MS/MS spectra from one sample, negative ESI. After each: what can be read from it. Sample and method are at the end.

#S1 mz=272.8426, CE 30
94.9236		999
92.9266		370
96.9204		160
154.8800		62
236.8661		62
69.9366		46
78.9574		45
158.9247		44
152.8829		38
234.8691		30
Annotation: Reads as inorganic or metal-containing ion. (p = 0.80). Elutes at 1.4 min.

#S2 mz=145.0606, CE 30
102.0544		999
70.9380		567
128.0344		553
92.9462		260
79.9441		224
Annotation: Neutral losses: HNCO to 102.0544. No formula scored well. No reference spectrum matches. Elutes at 1.4 min.

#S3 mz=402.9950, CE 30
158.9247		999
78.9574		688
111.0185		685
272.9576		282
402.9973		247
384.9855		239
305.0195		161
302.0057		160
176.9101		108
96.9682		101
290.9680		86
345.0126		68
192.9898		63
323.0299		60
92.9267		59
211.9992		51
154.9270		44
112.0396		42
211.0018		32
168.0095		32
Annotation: The ion is C9H13N2O12P2-. Likely class: Pyrimidine nucleotides. (p = 1.00). Elutes at 1.5 min.
Fragment ions: 272.9576 C8H5NO6P2-• | 192.9898 C5H6O6P- | 112.0396 C5H6NO2- | 111.0185 C4H3N2O2- | 96.9682 H2O4P- | 78.9574 O3P-

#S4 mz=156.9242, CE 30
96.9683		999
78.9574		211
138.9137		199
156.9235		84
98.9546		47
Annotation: Reads as inorganic or metal-containing ion. (p = 0.80). Elutes at 1.5 min.

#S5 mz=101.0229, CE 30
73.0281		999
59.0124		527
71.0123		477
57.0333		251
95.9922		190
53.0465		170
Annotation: Neutral losses: CO to 73.0281, CH2O to 71.0123, C2H2O to 59.0124, CO2 to 57.0333. No formula scored well. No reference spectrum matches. Elutes at 1.5 min.

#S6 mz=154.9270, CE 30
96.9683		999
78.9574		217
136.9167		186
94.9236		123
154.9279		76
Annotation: Reads as inorganic or metal-containing ion. (p = 0.80). Elutes at 1.5 min.

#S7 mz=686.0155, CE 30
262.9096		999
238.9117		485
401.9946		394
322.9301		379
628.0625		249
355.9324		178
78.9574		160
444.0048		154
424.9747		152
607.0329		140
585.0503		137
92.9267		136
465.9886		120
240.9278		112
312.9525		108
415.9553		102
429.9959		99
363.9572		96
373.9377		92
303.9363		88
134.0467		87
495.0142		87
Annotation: Reads as inorganic or metal-containing ion. (p = 0.80). Elutes at 1.5 min.

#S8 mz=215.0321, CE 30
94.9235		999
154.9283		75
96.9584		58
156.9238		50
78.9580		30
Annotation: Reads as inorganic or metal-containing ion. (p = 0.80). Elutes at 1.6 min.

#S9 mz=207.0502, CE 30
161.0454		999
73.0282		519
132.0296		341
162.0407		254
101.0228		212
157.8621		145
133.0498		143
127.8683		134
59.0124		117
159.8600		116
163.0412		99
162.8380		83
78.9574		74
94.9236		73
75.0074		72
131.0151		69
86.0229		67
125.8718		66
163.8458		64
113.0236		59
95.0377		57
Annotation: The ion is C7H11O7-. This scan alone may not settle the call. Elutes at 1.6 min.

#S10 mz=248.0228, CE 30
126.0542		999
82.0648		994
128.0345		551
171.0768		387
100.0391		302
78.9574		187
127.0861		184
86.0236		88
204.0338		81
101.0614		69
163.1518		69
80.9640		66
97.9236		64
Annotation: No formula scored well. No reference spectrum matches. Elutes at 1.7 min.

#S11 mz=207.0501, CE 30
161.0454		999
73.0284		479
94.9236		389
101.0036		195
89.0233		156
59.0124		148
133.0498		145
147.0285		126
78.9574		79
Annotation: The ion is C7H11O7-. This scan alone may not settle the call. Elutes at 1.8 min.

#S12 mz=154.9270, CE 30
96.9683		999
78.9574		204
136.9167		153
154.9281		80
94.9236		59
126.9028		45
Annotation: Reads as inorganic or metal-containing ion. (p = 0.80). Elutes at 1.9 min.

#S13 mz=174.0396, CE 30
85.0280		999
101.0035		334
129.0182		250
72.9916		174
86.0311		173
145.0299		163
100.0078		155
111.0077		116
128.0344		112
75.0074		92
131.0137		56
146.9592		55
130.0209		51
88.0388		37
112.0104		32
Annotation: Neutral losses: CH3NO to 129.0182. No formula scored well. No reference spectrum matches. Elutes at 1.9 min.

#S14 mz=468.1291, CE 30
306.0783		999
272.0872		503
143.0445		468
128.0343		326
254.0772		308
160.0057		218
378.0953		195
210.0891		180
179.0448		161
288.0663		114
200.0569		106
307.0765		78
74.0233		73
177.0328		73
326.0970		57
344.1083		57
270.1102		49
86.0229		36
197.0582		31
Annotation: Ion C16H26N3O11S-, likely [M-H]- of C16H27N3O11S; structure open. Likely class: Carboxylic acids and derivatives. (p = 0.86). Elutes at 2.0 min.
Fragment ions: 378.0953 C13H20N3O8S- | 326.0970 C13H16N3O7- | 307.0765 C10H15N2O9- | 306.0783 C15H16NO4S- | 288.0663 C6H14N3O10- | 272.0872 C10H14N3O6- | 270.1102 C8H20N3O5S- | 254.0772 C12H14O6-• | 210.0891 C6H16N3O3S- | 200.0569 C11H8N2O2-• | 179.0448 C8H7N2O3- | 160.0057 C5H6NO3S- | 143.0445 C5H7N2O3- | 128.0343 C5H6NO3- | 74.0233 C2H4NO2-

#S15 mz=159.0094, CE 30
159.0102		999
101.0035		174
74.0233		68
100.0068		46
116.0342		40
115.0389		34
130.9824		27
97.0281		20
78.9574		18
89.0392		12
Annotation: No formula scored well. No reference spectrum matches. Elutes at 2.1 min.

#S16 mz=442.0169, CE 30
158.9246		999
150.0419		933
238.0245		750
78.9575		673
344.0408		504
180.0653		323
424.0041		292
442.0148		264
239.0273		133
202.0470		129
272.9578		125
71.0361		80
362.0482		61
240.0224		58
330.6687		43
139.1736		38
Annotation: [M-H]- of C10H15N5O11P2, probably Guanosine diphosphate, Nc1nc(=O)c2ncn(C3OC(COP(=O)(O)OP(=O)(O)O)C(O)C3O)c2[nH]1. Likely class: Purine nucleotides. (p = 0.79). Elutes at 2.1 min.
Fragment ions: 442.0148 C10H14N5O11P2- precursor | 424.0041 C10H12N5O10P2- | 362.0482 C10H13N5O8P- | 272.9578 C8H5NO6P2-• | 78.9575 O3P- metaphosphate
Candidates for C10H15N5O11P2 [M-H]-, with the chance of each: Guanosine diphosphate, Nc1nc(=O)c2ncn(C3OC(COP(=O)(O)OP(=O)(O)O)C(O)C3O)c2[nH]1 79% | none of these 21%

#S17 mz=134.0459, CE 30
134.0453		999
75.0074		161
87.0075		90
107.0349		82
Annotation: Ion C4H8NO4-, likely [M-H]- of C4H9NO4; structure open. This scan alone may not settle the call. (p = 0.78). Elutes at 2.2 min.
Fragment ions: 134.0453 C4H8NO4- precursor | 107.0349 C3H7O4- | 87.0075 C3H3O3- | 75.0074 C2H3O3-
Candidates for C4H9NO4 [M-H]-, with the chance of each: 3-amino-2,3-dihydroxybutanoic acid, CC(N)(O)C(O)C(=O)O 10% | 2-(2-hydroxyethylamino)oxyacetic acid, O=C(O)CONCCO 4% | 2-[2-(hydroxyamino)ethoxy]acetic acid, O=C(O)COCCNO 3% | 2-(methoxymethylamino)oxyacetic acid, COCNOCC(=O)O 3% | 4-amino-2,3-dihydroxybutanoic acid, NCC(O)C(O)C(=O)O 3% | none of these 77%

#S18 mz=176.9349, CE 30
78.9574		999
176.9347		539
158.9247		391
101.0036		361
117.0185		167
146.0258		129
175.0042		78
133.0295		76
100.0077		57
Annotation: Neutral losses: H3PO4 to 78.9574. No formula scored well. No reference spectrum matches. Elutes at 2.2 min.

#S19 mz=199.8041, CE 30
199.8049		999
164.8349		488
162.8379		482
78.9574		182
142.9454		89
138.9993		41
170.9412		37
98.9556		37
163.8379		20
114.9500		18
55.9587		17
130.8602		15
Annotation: Reads as inorganic or metal-containing ion. (p = 0.80). Elutes at 2.2 min.

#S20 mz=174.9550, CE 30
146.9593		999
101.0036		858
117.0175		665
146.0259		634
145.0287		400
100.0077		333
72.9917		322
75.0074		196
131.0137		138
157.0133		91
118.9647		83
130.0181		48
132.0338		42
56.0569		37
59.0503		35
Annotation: Neutral losses: CO to 146.9593. No formula scored well. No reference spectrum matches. Elutes at 2.3 min.

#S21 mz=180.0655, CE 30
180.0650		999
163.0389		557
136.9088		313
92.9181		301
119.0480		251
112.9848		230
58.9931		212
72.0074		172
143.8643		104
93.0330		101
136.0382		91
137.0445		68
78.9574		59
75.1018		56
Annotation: Ion C9H10NO3-, likely [M-H]- of C9H11NO3; structure open. Elutes at 2.3 min.

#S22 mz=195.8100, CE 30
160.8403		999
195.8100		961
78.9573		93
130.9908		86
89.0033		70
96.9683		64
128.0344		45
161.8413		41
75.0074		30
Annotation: Reads as inorganic or metal-containing ion. (p = 0.80) The spectrum may be mixed. Elutes at 2.4 min.

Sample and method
Source: Homo sapiens
Instrument: Agilent 6545 QTOF
Strain: MDA-MB-231
Genotype: KDM2B knockdown (shKDM2B)
Material: breast cancer cells
Extract: 80% methanol
This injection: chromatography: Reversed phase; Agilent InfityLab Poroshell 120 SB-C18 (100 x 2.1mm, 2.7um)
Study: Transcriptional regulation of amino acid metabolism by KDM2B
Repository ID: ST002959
